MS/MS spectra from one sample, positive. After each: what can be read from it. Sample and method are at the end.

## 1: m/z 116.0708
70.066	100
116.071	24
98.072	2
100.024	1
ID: Likely formula C5H9NO2 ([M+H]+, ion C5H10NO2+). Likely class: Carboxylic acids and derivatives.
Fragment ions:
- m/z 70.066 C4H8N+ (loss of CH2O2)
- m/z 116.071 C5H10NO2+ precursor
Candidates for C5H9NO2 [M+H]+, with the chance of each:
- Proline, O=C(O)C1CCCN1: 0.32
- Allylglycine, C=CCC(N)C(=O)O: 0.04
- not listed: 0.64

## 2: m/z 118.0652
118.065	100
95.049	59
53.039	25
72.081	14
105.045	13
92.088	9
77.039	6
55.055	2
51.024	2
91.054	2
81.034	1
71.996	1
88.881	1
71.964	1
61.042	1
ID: Composition C8H8N+; not identified further.

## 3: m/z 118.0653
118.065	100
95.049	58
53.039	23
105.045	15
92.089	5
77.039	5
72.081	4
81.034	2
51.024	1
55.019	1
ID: Composition C8H8N+; not identified further.

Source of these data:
Mass spectrometer: Q Exactive Orbitrap
